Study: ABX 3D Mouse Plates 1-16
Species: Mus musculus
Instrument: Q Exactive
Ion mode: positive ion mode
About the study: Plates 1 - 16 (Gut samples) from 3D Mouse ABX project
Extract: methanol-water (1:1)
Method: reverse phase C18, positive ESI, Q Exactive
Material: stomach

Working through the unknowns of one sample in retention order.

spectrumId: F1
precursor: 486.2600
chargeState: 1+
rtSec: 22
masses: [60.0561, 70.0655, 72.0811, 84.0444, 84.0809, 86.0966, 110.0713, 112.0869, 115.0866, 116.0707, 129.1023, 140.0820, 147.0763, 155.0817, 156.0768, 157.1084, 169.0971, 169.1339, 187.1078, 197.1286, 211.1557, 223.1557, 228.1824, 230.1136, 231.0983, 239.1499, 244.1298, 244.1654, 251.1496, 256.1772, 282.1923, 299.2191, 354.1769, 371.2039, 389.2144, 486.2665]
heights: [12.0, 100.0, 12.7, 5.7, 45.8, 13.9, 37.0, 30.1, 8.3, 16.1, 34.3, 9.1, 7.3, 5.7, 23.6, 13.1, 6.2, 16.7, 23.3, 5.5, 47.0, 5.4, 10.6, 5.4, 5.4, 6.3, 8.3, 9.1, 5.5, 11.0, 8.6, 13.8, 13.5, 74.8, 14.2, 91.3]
Small ions: 169.1339 C9H17N2O+, 157.1084 C6H13N4O+, 156.0768 C6H10N3O2+, 155.0817 C7H11N2O2+, 147.0763 C5H11N2O3+, 140.0820 C6H10N3O+, 116.0707 C5H10NO2+, 115.0866 C5H11N2O+, 112.0869 C5H10N3+, 110.0713 C5H8N3+, 86.0966 C5H12N+, 84.0809 C5H10N+, 84.0444 C4H6NO+, 72.0811 C4H10N+, 70.0655 C4H8N+. Possible markers: 110.0713 (histidine immonium), 84.0809 (lysine or pipecolate immonium), 70.0655 (proline immonium). No confident formula. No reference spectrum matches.

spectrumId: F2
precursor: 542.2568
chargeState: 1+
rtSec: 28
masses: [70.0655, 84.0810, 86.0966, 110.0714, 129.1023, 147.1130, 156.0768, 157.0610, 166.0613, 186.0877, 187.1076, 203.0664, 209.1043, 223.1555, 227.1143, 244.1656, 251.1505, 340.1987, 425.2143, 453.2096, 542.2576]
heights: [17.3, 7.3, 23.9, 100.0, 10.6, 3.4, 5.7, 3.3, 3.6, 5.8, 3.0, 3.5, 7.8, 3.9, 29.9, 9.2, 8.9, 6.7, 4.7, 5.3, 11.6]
Small ions: 156.0768 C6H10N3O2+, 110.0714 C5H8N3+, 86.0966 C5H12N+, 84.0810 C5H10N+, 70.0655 C4H8N+. Possible markers: 110.0714 (histidine immonium), 86.0966 (leucine or isoleucine immonium), 70.0655 (proline immonium). No confident formula. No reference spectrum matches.

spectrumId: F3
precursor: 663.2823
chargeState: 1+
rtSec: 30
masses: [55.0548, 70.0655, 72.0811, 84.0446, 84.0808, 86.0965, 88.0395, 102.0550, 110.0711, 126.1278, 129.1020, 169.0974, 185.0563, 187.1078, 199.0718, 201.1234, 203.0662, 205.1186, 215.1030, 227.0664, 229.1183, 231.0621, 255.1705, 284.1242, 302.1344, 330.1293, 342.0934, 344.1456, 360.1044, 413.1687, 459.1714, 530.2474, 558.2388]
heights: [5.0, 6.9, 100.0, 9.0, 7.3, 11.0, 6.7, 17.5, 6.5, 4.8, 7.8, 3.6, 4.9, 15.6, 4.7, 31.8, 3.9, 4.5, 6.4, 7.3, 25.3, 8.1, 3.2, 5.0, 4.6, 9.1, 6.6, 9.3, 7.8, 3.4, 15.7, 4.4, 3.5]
Small ions: 110.0711 C5H8N3+, 102.0550 C4H8NO2+, 88.0395 C3H6NO2+, 86.0965 C5H12N+, 84.0808 C5H10N+, 84.0446 C4H6NO+, 72.0811 C4H10N+, 70.0655 C4H8N+, 55.0548 C4H7+. Tentative formulas, best first: C25H47N2O18+ (96% of fragment height). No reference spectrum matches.

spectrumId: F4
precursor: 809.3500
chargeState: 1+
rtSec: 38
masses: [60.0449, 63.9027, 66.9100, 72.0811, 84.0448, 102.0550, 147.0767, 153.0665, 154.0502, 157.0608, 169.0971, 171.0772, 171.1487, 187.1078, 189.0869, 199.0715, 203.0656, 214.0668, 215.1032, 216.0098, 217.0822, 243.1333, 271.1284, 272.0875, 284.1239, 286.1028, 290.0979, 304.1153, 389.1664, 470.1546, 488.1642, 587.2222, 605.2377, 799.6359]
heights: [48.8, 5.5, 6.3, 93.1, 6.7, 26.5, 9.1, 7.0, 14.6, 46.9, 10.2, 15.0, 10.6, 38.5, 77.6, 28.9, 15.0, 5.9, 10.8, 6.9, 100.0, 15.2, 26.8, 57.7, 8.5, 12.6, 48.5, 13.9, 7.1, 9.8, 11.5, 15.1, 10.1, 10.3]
Small ions: 157.0608 C6H9N2O3+, 154.0502 C7H8NO3+, 147.0767 C5H11N2O3+, 102.0550 C4H8NO2+, 84.0448 C4H6NO+, 72.0811 C4H10N+, 60.0449 C2H6NO+. No confident formula. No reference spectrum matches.

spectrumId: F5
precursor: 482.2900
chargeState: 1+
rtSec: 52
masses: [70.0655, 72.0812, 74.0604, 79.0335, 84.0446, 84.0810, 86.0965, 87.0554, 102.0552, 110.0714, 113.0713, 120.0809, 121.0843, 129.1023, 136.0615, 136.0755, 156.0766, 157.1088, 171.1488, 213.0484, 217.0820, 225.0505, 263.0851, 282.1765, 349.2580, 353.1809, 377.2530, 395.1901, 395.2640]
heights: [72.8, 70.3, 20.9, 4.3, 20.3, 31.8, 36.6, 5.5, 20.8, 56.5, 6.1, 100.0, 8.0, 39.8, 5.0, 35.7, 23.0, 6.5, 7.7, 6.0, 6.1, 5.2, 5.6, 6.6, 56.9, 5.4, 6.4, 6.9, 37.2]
Small ions: 156.0766 C6H10N3O2+, 120.0809 C8H10N+, 113.0713 C5H9N2O+, 110.0714 C5H8N3+, 102.0552 C4H8NO2+, 87.0554 C3H7N2O+, 86.0965 C5H12N+, 84.0810 C5H10N+, 84.0446 C4H6NO+, 74.0604 C3H8NO+, 72.0812 C4H10N+, 70.0655 C4H8N+. Possible markers: 120.0809 (phenylalanine immonium), 110.0714 (histidine immonium), 86.0965 (leucine or isoleucine immonium). No confident formula. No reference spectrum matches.

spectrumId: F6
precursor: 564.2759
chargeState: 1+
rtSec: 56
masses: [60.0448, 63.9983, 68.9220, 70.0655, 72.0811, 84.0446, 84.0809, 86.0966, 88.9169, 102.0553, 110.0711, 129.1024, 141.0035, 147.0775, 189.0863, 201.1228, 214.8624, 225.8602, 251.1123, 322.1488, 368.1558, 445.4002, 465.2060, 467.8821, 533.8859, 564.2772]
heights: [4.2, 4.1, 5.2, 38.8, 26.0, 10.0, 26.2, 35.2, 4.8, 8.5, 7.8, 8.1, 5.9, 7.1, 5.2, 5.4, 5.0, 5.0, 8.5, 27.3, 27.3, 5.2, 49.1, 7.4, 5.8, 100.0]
Small ions: 110.0711 C5H8N3+, 102.0553 C4H8NO2+, 86.0966 C5H12N+, 84.0809 C5H10N+, 84.0446 C4H6NO+, 72.0811 C4H10N+, 70.0655 C4H8N+, 60.0448 C2H6NO+. Possible markers: 110.0711 (histidine immonium), 86.0966 (leucine or isoleucine immonium), 84.0809 (lysine or pipecolate immonium). Tentative formulas, best first: C24H42N3O12+ (83% of fragment height). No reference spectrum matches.

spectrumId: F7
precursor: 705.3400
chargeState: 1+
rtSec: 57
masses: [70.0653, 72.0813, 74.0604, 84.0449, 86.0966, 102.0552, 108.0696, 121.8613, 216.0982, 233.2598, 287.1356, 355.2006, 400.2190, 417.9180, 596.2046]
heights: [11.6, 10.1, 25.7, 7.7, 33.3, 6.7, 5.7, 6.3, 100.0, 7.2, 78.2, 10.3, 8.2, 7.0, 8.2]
Small ions: 102.0552 C4H8NO2+, 86.0966 C5H12N+, 84.0449 C4H6NO+, 74.0604 C3H8NO+, 72.0813 C4H10N+, 70.0653 C4H8N+. Possible markers: 86.0966 (leucine or isoleucine immonium). No confident formula. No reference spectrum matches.

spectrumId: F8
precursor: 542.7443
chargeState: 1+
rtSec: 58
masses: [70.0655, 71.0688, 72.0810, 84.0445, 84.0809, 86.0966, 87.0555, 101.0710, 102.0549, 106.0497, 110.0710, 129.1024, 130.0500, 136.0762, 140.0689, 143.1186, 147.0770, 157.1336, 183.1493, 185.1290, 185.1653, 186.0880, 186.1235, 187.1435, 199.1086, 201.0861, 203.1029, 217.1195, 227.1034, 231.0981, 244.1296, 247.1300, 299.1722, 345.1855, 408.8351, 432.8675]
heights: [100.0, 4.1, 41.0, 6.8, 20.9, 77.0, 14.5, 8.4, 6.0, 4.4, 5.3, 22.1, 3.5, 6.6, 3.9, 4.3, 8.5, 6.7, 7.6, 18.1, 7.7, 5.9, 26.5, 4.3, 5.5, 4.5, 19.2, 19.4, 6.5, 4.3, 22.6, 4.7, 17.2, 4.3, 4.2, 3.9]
Small ions: 157.1336 C8H17N2O+, 136.0762 C8H10NO+, 110.0710 C5H8N3+, 102.0549 C4H8NO2+, 101.0710 C4H9N2O+, 87.0555 C3H7N2O+, 86.0966 C5H12N+, 84.0809 C5H10N+, 84.0445 C4H6NO+, 72.0810 C4H10N+, 70.0655 C4H8N+. Possible markers: 86.0966 (leucine or isoleucine immonium), 84.0809 (lysine or pipecolate immonium), 70.0655 (proline immonium). No confident formula. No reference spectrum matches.

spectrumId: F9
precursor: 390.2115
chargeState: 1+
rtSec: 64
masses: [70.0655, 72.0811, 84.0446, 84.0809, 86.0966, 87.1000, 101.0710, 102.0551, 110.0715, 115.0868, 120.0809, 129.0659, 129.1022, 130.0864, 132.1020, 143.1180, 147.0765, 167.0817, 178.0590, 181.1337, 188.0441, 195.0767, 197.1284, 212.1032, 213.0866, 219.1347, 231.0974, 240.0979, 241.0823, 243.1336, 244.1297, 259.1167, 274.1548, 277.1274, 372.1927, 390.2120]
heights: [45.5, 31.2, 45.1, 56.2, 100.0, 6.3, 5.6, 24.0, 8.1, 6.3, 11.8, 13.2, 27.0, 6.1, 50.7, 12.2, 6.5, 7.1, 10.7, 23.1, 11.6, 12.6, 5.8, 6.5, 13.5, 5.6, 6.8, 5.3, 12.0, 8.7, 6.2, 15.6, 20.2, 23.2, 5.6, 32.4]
Best ion formula, uncertain: C17H29N5NaO4+. This ion alone may not settle the call. (p = 0.85).
Annotated peaks: 70.0655: C4H8N+; 72.0811: C4H10N+; 84.0446: C4H6NO+; 84.0809: C5H10N+; 86.0966: C5H12N+; 101.0710: C4H9N2O+; 102.0551: C4H8NO2+; 110.0715: C5H8N3+; 115.0868: C5H11N2O+; 120.0809: C8H10N+; 129.0659: C5H9N2O2+; 130.0864: C6H12NO2+; 132.1020: C6H14NO2+; 143.1180: C7H15N2O+; 147.0765: C5H11N2O3+; 167.0817: C8H11N2O2+; 178.0590: C6H9N3NaO2+; 181.1337: C10H17N2O+; 195.0767: C9H11N2O3+; 197.1284: C10H17N2O2+; 212.1032: C9H14N3O3+; 213.0866: C9H13N2O4+; 240.0979: C10H14N3O4+; 243.1336: C11H19N2O4+; 244.1297: C10H18N3O4+; 259.1167: C11H16N4NaO2+; 274.1548: C15H20N3O2+; 277.1274: C11H18N4NaO3+; 390.2120: precursor

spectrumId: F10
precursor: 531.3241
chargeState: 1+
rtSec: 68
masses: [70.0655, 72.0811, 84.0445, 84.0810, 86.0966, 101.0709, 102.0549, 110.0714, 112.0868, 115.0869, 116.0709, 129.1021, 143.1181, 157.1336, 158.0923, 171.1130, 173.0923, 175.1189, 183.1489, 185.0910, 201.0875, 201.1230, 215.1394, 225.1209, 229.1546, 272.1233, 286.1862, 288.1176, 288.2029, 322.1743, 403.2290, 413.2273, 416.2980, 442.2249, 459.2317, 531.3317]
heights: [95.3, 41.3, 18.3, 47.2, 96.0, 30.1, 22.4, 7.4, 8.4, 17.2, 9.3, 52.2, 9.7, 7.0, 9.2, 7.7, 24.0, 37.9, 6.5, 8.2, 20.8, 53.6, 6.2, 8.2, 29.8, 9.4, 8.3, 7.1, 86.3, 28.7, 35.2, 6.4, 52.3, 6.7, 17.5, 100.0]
Small ions: 173.0923 C7H13N2O3+, 171.1130 C8H15N2O2+, 158.0923 C6H12N3O2+, 157.1336 C8H17N2O+, 143.1181 C7H15N2O+, 116.0709 C5H10NO2+, 115.0869 C5H11N2O+, 112.0868 C5H10N3+, 110.0714 C5H8N3+, 102.0549 C4H8NO2+, 101.0709 C4H9N2O+, 86.0966 C5H12N+, 84.0810 C5H10N+, 84.0445 C4H6NO+, 72.0811 C4H10N+, 70.0655 C4H8N+. Possible markers: 86.0966 (leucine or isoleucine immonium), 84.0810 (lysine or pipecolate immonium), 84.0445 (glutamate or glutamine fragment). No confident formula. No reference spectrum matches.

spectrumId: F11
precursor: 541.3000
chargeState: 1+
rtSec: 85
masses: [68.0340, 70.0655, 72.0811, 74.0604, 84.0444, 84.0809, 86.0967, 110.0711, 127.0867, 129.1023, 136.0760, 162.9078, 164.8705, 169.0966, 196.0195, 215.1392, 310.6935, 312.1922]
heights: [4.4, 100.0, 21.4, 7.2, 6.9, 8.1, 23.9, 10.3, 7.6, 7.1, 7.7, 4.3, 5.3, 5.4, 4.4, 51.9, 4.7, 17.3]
Small ions: 136.0760 C8H10NO+, 127.0867 C6H11N2O+, 110.0711 C5H8N3+, 86.0967 C5H12N+, 84.0809 C5H10N+, 84.0444 C4H6NO+, 74.0604 C3H8NO+, 72.0811 C4H10N+, 70.0655 C4H8N+. Possible markers: 86.0967 (leucine or isoleucine immonium), 70.0655 (proline immonium). No confident formula. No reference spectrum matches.

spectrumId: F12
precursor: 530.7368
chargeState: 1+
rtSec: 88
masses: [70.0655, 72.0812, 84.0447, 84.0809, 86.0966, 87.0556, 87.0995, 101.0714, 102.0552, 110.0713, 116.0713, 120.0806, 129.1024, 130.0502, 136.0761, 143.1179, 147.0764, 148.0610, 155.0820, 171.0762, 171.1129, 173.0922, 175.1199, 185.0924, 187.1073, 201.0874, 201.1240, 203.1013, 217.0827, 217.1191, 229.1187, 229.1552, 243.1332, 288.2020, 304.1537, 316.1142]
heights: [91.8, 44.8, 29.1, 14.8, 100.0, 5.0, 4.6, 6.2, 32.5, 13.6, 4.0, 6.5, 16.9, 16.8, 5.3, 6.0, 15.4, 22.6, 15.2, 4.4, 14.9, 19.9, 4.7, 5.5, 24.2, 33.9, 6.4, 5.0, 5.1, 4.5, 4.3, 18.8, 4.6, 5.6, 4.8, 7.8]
Small ions: 173.0922 C7H13N2O3+, 171.1129 C8H15N2O2+, 155.0820 C7H11N2O2+, 147.0764 C5H11N2O3+, 136.0761 C8H10NO+, 130.0502 C5H8NO3+, 120.0806 C8H10N+, 110.0713 C5H8N3+, 102.0552 C4H8NO2+, 101.0714 C4H9N2O+, 86.0966 C5H12N+, 84.0809 C5H10N+, 84.0447 C4H6NO+, 72.0812 C4H10N+, 70.0655 C4H8N+. Possible markers: 86.0966 (leucine or isoleucine immonium), 84.0447 (glutamate or glutamine fragment), 70.0655 (proline immonium). No confident formula. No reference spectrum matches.

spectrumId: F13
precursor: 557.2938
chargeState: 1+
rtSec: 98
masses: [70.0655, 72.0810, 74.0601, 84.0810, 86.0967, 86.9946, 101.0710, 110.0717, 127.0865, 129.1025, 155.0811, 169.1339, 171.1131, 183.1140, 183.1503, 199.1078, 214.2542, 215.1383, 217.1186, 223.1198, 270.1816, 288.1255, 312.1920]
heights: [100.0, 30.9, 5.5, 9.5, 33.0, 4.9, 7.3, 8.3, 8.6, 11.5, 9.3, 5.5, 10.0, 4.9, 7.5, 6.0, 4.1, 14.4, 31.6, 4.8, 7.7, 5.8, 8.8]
Small ions: 171.1131 C8H15N2O2+, 169.1339 C9H17N2O+, 101.0710 C4H9N2O+, 86.0967 C5H12N+, 84.0810 C5H10N+, 74.0601 C3H8NO+, 72.0810 C4H10N+, 70.0655 C4H8N+. Possible markers: 86.0967 (leucine or isoleucine immonium), 70.0655 (proline immonium). No confident formula. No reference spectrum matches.

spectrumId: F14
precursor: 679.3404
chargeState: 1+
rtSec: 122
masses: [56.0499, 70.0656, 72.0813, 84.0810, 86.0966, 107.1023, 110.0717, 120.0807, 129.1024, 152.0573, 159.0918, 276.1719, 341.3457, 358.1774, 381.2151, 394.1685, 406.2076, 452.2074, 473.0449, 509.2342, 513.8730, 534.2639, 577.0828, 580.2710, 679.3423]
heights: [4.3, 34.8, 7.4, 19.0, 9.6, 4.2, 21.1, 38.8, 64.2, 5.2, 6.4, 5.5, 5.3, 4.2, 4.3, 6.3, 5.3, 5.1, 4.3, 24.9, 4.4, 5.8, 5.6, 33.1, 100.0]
Small ions: 159.0918 C10H11N2+, 120.0807 C8H10N+, 86.0966 C5H12N+, 84.0810 C5H10N+, 72.0813 C4H10N+, 70.0656 C4H8N+, 56.0499 C3H6N+. Possible markers: 120.0807 (phenylalanine immonium), 84.0810 (lysine or pipecolate immonium), 70.0656 (proline immonium). Tentative formulas, best first: C29H51N4O14+ (87% of fragment height). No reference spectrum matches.

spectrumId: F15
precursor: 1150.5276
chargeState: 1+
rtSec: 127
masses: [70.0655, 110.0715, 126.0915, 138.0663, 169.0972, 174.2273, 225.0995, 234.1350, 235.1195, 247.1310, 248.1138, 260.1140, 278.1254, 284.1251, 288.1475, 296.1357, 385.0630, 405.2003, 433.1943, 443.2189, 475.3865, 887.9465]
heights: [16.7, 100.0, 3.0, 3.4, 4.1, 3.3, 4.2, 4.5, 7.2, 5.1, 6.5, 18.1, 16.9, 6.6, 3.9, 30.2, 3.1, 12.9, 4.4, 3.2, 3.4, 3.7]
Best ion formula, uncertain: C51H72N15O16+. (p = 0.54).
Annotated peaks: 70.0655: C4H8N+; 110.0715: C5H8N3+; 169.0972: C8H13N2O2+; 234.1350: C11H16N5O+; 235.1195: C11H15N4O2+; 247.1310: C11H15N6O+; 278.1254: C12H16N5O3+

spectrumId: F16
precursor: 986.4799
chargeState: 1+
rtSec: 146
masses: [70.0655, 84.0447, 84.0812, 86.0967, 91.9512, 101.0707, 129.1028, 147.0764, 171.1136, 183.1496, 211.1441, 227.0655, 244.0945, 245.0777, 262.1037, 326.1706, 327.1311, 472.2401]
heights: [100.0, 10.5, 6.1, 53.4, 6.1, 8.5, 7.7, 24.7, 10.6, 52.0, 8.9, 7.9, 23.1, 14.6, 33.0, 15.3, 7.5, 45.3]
Small ions: 147.0764 C5H11N2O3+, 101.0707 C4H9N2O+, 86.0967 C5H12N+, 84.0812 C5H10N+, 84.0447 C4H6NO+, 70.0655 C4H8N+. Possible markers: 86.0967 (leucine or isoleucine immonium), 70.0655 (proline immonium). No confident formula. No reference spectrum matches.
